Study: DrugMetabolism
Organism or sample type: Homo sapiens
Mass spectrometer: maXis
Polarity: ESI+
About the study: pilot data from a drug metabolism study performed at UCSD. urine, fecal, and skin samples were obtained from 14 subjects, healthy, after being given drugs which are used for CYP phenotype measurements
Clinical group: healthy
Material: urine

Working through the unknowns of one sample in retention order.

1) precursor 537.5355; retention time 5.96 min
[181.044,3.27]
[243.228,3.04]
[251.076,3.16]
[281.294,24.24] (C18H37N2+)
[282.244,4.40] (C17H32NO2+)
[282.279,59.28] (C18H36NO+)
[283.283,25.71]
[299.304,52.88] (C18H39N2O+)
[299.741,3.27]
[300.306,13.76]
[381.807,5.52]
[426.812,5.07]
[427.229,3.49]
[471.796,3.61]
[472.741,3.72]
[481.299,3.27]
[489.803,11.27]
[537.534,100.00] (C34H69N2O2+ precursor)
What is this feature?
Tentatively N-[2-(hexadecanoylamino)ethyl]hexadecanamide, CCCCCCCCCCCCCCCC(=O)NCCNC(=O)CCCCCCCCCCCCCCC or a related isomer (C34H68N2O2, [M+H]+). Likely class: Fatty Acyls. A better scan would help confirm this. Estimated probability 0.62.
Possible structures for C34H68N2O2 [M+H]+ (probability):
  N-[2-(hexadecanoylamino)ethyl]hexadecanamide, CCCCCCCCCCCCCCCC(=O)NCCNC(=O)CCCCCCCCCCCCCCC 62%
  none of these 38%

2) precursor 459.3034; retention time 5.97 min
[80.940,7.91]
[147.113,7.06]
[153.007,11.02]
[190.886,11.87]
[205.109,7.91]
[235.052,18.64]
[291.114,29.10] (C16H20O3P+ loss of C12H24)
[291.787,8.19]
[347.179,99.41] (C20H28O3P+ loss of C8H16)
[347.219,14.97]
[348.180,35.60]
[363.922,5.65]
[378.832,6.49]
[390.954,6.49]
[394.246,5.65]
[403.240,100.00] (C24H36O3P+ loss of C4H8)
[404.243,31.91]
[459.299,42.65] (C28H44O3P+ precursor)
What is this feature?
[M+H]+ of C28H43O3P; best candidate, uncertain: bis(2,4-ditert-butylphenyl) hydrogen phosphite, CC(C)(C)c1ccc(OP(O)Oc2ccc(C(C)(C)C)cc2C(C)(C)C)c(C(C)(C)C)c1. Likely class: Benzene and substituted derivatives. Estimated probability 0.52.
Possible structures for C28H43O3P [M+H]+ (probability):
  bis(2,4-ditert-butylphenyl) hydrogen phosphite, CC(C)(C)c1ccc(OP(O)Oc2ccc(C(C)(C)C)cc2C(C)(C)C)c(C(C)(C)C)c1 52%
  bis(2,6-ditert-butylphenyl) hydrogen phosphite, CC(C)(C)c1cccc(C(C)(C)C)c1OP(O)Oc1c(C(C)(C)C)cccc1C(C)(C)C 3%
  none of these 45%

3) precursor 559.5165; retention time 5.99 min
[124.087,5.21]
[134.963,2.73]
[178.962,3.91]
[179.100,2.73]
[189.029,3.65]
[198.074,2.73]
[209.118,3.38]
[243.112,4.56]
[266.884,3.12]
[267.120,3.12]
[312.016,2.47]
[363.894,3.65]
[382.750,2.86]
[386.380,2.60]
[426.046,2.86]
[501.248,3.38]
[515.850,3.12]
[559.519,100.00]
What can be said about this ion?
Composition C34H68N2NaO2+; not identified further. Another ion of the same compound would help confirm this.

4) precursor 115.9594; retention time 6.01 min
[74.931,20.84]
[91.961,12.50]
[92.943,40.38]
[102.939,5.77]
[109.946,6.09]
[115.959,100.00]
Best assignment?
Reads as inorganic or metal-containing ion. Estimated probability 0.80.

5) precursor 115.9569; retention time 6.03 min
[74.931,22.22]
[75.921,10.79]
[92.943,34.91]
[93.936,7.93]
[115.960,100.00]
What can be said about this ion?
Reads as inorganic or metal-containing ion. Estimated probability 0.80.

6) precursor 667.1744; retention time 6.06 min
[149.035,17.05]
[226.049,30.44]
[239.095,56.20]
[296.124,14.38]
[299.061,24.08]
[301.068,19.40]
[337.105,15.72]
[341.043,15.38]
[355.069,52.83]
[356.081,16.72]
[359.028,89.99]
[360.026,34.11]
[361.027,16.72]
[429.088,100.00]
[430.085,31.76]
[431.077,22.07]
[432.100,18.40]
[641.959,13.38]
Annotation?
Reads as siloxane background ion. A better scan would help confirm this. Estimated probability 0.93.

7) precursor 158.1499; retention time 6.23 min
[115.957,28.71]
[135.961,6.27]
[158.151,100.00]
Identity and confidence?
Reads as inorganic or metal-containing ion. A better scan would help confirm this. Estimated probability 0.78.

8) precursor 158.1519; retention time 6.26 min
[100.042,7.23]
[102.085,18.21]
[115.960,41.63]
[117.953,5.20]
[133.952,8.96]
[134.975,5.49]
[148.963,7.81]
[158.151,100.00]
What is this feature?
Reads as inorganic or metal-containing ion. A better scan would help confirm this. Estimated probability 0.77.
